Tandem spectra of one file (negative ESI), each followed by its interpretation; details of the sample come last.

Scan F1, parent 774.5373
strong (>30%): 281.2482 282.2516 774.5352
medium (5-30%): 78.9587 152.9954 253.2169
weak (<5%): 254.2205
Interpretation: Best ion formula, uncertain: C42H78O10P-. Eluted at 1.0 min. Collision energy 35.

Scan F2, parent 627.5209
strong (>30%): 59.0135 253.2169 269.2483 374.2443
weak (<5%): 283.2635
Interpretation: Best ion formula, uncertain: C37H71O7-. Eluted at 1.0 min. Collision energy 35.
Peak assignments: 269.2483 = C17H33O2-; 253.2169 = C16H29O2-; 59.0135 = C2H3O2-

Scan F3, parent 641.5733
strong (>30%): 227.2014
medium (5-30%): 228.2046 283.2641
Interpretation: Ranked ion formulas (unconfirmed): C39H77O6- (score 0.89, explains 75%). Under C39H77O6-: fragment formulas: 283.2641 C18H35O2-, 227.2014 C14H27O2-. Eluted at 1.1 min. Collision energy 35.

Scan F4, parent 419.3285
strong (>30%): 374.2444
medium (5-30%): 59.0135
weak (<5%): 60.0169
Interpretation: Best ion formula, uncertain: C23H45O6-. What was isolated is the M+2 isotope of that ion. Eluted at 1.1 min. Collision energy 35.

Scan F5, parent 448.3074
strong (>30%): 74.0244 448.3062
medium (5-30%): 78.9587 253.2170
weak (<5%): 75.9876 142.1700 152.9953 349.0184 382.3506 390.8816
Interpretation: Best ion formula, uncertain: C26H42NO5-. Eluted at 1.4 min. Collision energy 35.
Peak assignments: 448.3062 = C26H42NO5- (precursor); 253.2170 = C16H29O2-; 74.0244 = C2H4NO2-

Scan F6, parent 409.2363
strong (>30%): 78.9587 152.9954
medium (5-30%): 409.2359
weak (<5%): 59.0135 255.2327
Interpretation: Likely the lipid LPA 16:0 (C19H39O7P, [M-H]-). Eluted at 1.4 min. Collision energy 35.
Peak assignments: 409.2359 = C19H38O7P- (precursor); 152.9954 = C3H6O5P-; 78.9587 = O3P-; 59.0135 = C2H3O2-

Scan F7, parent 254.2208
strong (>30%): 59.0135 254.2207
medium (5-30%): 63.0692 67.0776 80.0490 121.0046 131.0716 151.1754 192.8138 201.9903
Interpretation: Best ion formula, uncertain: C16H29O2-. What was isolated is the M+1 isotope of that ion. Eluted at 2.2 min. Collision energy 35.

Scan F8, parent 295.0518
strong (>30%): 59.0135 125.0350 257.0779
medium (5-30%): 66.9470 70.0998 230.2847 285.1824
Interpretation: [M+Cl]- of C10H14N2O6; a weak lead is 5-Methyluridine, Cc1cn(C2OC(CO)C(O)C2O)c(=O)[nH]c1=O or something close to it. What was isolated is the M+2 isotope of that ion. Eluted at 2.3 min. Collision energy 35.

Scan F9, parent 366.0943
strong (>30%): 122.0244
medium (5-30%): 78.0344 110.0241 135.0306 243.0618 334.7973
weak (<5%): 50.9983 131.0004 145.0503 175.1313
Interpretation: No annotation. Eluted at 2.4 min. Collision energy 35.

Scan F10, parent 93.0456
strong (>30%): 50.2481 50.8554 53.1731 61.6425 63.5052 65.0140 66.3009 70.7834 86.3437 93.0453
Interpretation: Best ion formula, uncertain: C5H5N2-. May be an in-source fragment. Some main peaks are unassigned, so the spectrum may be mixed. Eluted at 3.0 min. Collision energy 35.

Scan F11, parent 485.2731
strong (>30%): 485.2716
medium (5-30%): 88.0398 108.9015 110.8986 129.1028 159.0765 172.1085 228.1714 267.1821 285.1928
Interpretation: Ion C21H37N6O7-, likely [M-H]- of C21H38N6O7; structure open. This scan alone may not settle the call. Eluted at 3.0 min. Collision energy 35.
Peak assignments: 485.2716 = C21H37N6O7- (precursor); 285.1928 = C13H25N4O3-; 267.1821 = C13H23N4O2-; 228.1714 = C11H22N3O2-; 172.1085 = C7H14N3O2-; 159.0765 = C6H11N2O3-; 129.1028 = C6H13N2O-; 88.0398 = C3H6NO2-

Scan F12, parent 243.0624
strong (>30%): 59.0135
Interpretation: Best ion formula, uncertain: C9H11N2O6-. The spectrum may be mixed. Eluted at 3.2 min. Collision energy 35.
Peak assignments: 59.0135 = C2H3O2-

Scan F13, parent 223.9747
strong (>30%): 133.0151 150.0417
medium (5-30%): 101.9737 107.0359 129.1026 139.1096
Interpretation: No annotation. Eluted at 3.8 min. Collision energy 35.

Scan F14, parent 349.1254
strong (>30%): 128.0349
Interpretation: Best ion formula, uncertain: C13H21N2O9-. Eluted at 4.5 min. Collision energy 35.
Peak assignments: 128.0349 = C5H6NO3-

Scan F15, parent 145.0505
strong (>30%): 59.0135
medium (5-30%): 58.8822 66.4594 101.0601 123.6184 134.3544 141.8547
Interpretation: Ion formula C6H9O4-; adduct and structure open. The spectrum may be mixed. Eluted at 5.2 min. Collision energy 35.
Peak assignments: 101.0601 = C5H9O2- (CO2 lost); 59.0135 = C2H3O2- (C4H6O2 lost)

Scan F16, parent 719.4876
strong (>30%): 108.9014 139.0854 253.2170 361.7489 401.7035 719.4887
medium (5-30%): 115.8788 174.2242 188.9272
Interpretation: Best ion formula, uncertain: C38H72O10P-. Eluted at 5.7 min. Collision energy 35.

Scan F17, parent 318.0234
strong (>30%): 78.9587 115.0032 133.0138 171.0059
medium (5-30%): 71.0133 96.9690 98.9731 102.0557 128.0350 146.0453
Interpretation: Ranked ion formulas (unconfirmed): C7H13NO11P- (score 0.67, explains 76%). If right, neutral C7H14NO11P, [M-H]-. Under C7H13NO11P-: peaks explained: 171.0059 C3H8O6P-, 146.0453 C5H8NO4-, 133.0138 C4H5O5-, 128.0350 C5H6NO3-, 115.0032 C4H3O4-, 102.0557 C4H8NO2-, 96.9690 H2O4P-, 78.9587 O3P-, 71.0133 C3H3O2-. Eluted at 6.0 min. Collision energy 35.

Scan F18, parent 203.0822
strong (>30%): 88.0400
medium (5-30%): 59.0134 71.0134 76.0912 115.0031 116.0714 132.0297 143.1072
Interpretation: Ranked ion formulas (unconfirmed): C11H11N2O2- (score 0.39, explains 56%). Eluted at 6.0 min. Collision energy 35.

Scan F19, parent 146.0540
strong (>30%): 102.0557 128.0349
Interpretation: Unassigned. Eluted at 6.1 min. Collision energy 35.

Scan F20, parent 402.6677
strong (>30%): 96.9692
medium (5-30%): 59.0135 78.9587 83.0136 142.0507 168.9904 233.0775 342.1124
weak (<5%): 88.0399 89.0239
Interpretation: Not annotated. The spectrum may be mixed. Eluted at 6.2 min. Collision energy 35.

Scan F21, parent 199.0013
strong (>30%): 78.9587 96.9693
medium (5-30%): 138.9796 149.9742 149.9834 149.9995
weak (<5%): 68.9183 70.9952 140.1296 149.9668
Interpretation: Ion C4H8O7P-, likely [M-H]- of C4H9O7P; structure open. This scan alone may not settle the call. Eluted at 6.3 min. Collision energy 35.
Peak assignments: 138.9796 = C2H4O5P- (C2H4O2 lost); 96.9693 = H2O4P-; 78.9587 = O3P-
Possible structures for C4H9O7P [M-H]- (probability): Erythrose 4-phosphate, O=CC(O)C(O)COP(=O)(O)O 23%; Erythrose-4-phosphate, O=C(CO)C(O)COP(=O)(O)O 10%; Erythrulose 1-phosphate, O=C(COP(=O)(O)O)C(O)CO 5%; something else 62%

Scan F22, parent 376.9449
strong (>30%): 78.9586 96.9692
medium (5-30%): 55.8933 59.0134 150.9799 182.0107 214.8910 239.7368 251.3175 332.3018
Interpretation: Likely inorganic or metal-containing ion. Eluted at 6.6 min. Collision energy 35.

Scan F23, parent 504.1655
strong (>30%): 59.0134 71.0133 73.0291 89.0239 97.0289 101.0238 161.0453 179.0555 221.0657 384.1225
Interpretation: Ion formula C18H31O16-; adduct and structure open. What was isolated is the M+1 isotope of that ion. Eluted at 6.7 min. Collision energy 35.

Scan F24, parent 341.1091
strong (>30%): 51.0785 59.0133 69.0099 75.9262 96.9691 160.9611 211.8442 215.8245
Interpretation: Best ion formula, uncertain: C12H21O11-. Some main peaks are unassigned, so the spectrum may be mixed. Eluted at 6.7 min. Collision energy 35.

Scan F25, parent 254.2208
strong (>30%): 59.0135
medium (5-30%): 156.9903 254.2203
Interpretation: Best ion formula, uncertain: C16H29O2-. What was isolated is the M+1 isotope of that ion. The spectrum may be mixed. Eluted at 9.1 min. Collision energy 35.

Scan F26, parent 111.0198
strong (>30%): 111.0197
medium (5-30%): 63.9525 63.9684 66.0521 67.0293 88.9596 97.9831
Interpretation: Likely inorganic or metal-containing ion. Eluted at 11.4 min. Collision energy 35.

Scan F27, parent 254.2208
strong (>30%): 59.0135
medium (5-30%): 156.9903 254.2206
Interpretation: Best ion formula, uncertain: C16H29O2-. What was isolated is the M+1 isotope of that ion. The spectrum may be mixed. Eluted at 12.9 min. Collision energy 35.

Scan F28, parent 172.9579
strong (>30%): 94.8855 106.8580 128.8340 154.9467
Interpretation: Likely inorganic or metal-containing ion. Eluted at 13.5 min. Collision energy 35.

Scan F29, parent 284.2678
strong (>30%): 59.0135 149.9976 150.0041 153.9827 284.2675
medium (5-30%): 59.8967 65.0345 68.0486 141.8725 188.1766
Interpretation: Best ion formula, uncertain: C18H35O2-. What was isolated is the M+1 isotope of that ion. Eluted at 14.8 min. Collision energy 35.

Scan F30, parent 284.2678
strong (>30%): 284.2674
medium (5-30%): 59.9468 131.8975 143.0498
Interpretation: Best ion formula, uncertain: C18H35O2-. What was isolated is the M+1 isotope of that ion. Eluted at 15.3 min. Collision energy 35.

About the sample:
Sample origin: Vibrio cholerae
Mass spectrometer: Thermo Fusion Orbitrap
Sample: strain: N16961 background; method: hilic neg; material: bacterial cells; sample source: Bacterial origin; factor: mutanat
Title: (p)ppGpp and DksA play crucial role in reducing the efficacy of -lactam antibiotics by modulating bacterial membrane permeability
